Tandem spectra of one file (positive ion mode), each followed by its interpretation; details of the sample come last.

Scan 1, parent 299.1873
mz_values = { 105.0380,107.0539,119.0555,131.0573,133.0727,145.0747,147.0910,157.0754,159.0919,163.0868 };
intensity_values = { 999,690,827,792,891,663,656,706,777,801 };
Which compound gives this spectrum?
Fragments with one fitting formula: 157.0754 C10H9N2+. No formula scored well. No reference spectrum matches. It comes off at 5.9 min.

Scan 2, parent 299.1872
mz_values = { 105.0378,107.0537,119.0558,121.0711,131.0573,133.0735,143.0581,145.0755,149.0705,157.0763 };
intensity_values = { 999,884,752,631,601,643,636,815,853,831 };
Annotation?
Fragments with one fitting formula: 157.0763 C10H9N2+. No formula scored well. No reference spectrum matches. It comes off at 6.0 min.

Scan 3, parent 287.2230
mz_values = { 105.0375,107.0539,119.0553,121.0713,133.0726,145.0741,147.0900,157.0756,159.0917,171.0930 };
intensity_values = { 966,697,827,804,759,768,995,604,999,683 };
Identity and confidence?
Fragments with one fitting formula: 157.0756 C10H9N2+. No formula scored well. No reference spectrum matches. It comes off at 5.9 min.

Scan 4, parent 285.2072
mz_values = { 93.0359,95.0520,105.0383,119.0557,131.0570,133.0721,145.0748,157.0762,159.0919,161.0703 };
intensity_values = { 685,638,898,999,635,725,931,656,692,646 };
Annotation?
Fragments with one fitting formula: 157.0762 C10H9N2+. No formula scored well. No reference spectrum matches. It comes off at 6.2 min.

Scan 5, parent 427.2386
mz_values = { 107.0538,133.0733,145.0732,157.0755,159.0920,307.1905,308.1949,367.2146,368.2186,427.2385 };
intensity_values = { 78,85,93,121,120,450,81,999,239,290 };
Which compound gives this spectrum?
Fragments with one fitting formula: 157.0755 C10H9N2+. No formula scored well. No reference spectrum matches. It comes off at 5.8 min.

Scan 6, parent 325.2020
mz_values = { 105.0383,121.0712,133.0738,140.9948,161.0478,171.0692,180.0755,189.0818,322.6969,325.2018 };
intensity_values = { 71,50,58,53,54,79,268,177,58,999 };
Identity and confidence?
No formula scored well. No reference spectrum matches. It comes off at 5.6 min.

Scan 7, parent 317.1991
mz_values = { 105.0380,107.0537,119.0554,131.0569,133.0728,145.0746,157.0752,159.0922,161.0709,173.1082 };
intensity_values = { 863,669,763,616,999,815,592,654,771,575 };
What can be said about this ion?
No formula scored well. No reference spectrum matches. It comes off at 5.5 min.

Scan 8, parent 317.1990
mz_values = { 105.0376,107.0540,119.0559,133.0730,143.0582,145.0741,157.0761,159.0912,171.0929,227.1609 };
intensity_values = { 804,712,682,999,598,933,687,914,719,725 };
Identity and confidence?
Fragments with one fitting formula: 157.0761 C10H9N2+. No formula scored well. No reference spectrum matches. It comes off at 6.0 min.

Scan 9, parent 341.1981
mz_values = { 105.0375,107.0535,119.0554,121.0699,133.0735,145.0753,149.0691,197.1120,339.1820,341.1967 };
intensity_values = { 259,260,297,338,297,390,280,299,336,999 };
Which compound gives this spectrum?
No formula scored well. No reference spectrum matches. It comes off at 5.9 min.

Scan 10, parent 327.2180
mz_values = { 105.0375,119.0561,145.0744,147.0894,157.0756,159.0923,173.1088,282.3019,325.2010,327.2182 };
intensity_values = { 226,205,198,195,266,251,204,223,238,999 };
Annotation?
Fragments with one fitting formula: 157.0756 C10H9N2+. No formula scored well. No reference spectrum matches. It comes off at 5.8 min.

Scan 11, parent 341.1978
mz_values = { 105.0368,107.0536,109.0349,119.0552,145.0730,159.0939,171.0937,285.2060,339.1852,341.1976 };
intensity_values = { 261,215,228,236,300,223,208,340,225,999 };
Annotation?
No formula scored well. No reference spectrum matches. It comes off at 5.8 min.

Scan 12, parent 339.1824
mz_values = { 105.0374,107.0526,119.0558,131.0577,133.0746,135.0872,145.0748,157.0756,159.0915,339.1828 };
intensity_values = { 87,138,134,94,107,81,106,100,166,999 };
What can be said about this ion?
Fragments with one fitting formula: 157.0756 C10H9N2+. No formula scored well. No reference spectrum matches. It comes off at 5.5 min.

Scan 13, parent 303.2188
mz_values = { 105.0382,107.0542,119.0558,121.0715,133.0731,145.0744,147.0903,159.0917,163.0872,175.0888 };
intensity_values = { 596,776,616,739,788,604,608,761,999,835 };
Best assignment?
No formula scored well. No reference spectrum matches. It comes off at 6.2 min.

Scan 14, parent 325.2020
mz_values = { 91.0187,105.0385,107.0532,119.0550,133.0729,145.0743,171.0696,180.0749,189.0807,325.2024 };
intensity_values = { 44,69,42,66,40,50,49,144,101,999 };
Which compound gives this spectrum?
No formula scored well. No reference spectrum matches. It comes off at 5.7 min.

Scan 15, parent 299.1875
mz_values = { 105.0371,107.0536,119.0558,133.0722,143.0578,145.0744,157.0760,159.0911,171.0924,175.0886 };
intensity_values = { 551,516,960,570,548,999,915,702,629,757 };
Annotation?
Fragments with one fitting formula: 157.0760 C10H9N2+. No formula scored well. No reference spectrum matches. It comes off at 5.9 min.

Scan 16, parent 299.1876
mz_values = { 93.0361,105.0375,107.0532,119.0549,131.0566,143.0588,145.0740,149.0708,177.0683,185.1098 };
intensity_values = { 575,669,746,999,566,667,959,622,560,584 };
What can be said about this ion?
No formula scored well. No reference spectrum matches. It comes off at 6.0 min.

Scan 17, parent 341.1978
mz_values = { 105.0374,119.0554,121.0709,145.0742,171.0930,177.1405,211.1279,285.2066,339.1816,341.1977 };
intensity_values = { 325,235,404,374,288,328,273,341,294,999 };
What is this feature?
No formula scored well. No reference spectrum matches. It comes off at 5.8 min.

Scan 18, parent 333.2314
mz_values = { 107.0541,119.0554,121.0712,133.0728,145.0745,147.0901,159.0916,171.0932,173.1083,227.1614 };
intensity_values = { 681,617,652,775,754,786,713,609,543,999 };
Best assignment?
No formula scored well. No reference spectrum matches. It comes off at 6.1 min.

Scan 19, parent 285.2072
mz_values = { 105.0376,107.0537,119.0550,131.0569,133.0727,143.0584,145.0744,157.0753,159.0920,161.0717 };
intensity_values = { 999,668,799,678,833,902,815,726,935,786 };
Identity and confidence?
No formula scored well. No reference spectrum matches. It comes off at 5.5 min.

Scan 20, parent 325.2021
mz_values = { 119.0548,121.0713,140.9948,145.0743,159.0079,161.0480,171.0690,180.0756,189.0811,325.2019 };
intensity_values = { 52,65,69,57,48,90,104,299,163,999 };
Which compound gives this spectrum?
No formula scored well. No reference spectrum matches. It comes off at 5.6 min.

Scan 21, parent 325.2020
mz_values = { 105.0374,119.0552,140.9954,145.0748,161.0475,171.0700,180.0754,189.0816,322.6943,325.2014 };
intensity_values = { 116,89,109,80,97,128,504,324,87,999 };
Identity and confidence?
No formula scored well. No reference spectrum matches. It comes off at 5.6 min.

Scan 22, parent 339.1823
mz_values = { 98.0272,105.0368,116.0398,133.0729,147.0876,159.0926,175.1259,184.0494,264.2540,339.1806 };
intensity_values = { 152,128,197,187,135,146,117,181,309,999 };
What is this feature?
No formula scored well. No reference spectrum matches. It comes off at 6.0 min.

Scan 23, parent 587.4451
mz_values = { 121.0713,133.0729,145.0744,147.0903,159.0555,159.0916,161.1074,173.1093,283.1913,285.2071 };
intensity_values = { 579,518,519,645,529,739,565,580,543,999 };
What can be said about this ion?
Fragments with one fitting formula: 161.1074 C10H13N2+. No formula scored well. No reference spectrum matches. It comes off at 5.6 min.

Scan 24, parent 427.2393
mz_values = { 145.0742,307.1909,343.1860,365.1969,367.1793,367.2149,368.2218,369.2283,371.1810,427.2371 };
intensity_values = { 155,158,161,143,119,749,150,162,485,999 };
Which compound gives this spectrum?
No formula scored well. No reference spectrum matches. It comes off at 5.8 min.

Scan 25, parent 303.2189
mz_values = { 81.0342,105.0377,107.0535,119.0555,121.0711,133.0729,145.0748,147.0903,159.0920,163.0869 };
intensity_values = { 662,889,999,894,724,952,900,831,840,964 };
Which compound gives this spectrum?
No formula scored well. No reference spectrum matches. It comes off at 6.0 min.

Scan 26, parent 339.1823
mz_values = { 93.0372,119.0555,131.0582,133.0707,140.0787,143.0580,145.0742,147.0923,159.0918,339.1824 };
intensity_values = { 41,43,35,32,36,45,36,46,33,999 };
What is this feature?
Best ion formula, uncertain: C19H23N4O2+. It comes off at 5.5 min.

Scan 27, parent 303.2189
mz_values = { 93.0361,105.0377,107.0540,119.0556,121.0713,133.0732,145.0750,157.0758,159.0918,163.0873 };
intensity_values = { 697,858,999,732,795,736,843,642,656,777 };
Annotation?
Fragments with one fitting formula: 157.0758 C10H9N2+. No formula scored well. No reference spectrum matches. It comes off at 6.1 min.

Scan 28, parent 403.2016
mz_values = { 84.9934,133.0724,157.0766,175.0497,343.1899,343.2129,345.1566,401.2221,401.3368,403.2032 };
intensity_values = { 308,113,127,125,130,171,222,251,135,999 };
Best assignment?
Fragments with one fitting formula: 157.0766 C10H9N2+. No formula scored well. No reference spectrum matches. It comes off at 6.0 min.

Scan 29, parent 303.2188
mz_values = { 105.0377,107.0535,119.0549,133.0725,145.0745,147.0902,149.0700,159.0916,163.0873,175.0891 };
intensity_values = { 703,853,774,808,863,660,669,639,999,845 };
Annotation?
No formula scored well. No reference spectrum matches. It comes off at 6.2 min.

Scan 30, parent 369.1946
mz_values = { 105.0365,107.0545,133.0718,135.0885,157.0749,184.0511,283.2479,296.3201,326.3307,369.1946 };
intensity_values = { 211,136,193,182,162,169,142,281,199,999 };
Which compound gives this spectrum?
No formula scored well. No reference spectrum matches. It comes off at 6.0 min.

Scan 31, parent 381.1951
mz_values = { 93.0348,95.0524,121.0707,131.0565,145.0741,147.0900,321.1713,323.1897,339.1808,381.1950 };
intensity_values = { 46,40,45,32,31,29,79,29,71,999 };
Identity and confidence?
No formula scored well. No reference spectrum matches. It comes off at 5.9 min.

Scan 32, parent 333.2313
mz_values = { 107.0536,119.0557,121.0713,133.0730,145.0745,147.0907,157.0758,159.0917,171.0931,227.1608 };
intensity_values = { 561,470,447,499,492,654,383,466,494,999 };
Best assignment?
Fragments with one fitting formula: 157.0758 C10H9N2+. No formula scored well. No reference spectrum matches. It comes off at 6.1 min.

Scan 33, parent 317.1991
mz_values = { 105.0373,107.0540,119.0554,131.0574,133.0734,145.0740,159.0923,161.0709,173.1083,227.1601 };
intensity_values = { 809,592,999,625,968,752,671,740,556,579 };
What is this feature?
No formula scored well. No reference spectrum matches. It comes off at 6.2 min.

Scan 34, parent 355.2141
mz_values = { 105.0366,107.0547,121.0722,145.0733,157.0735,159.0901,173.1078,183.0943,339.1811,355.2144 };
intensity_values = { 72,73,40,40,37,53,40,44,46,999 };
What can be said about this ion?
No formula scored well. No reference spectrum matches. It comes off at 5.8 min.

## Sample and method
Source: Sarcophyton glaucum
Mass spectrometer: maXis
Preparation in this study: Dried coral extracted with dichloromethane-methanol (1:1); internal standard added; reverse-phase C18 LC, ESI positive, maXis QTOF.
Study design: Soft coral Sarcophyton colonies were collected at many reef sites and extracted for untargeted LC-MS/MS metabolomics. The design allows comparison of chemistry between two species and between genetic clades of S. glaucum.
Extract: dichloromethane-methanol (1:1)
Latitude and longitude as deposited: 7.21 N, 134.38 E
Material: soft coral tissue, dried
Method: C18 reverse phase, ESI positive, maXis
Genotype: clade D
Project: Sarcophyton coral samples from Palau
Keywords: coral
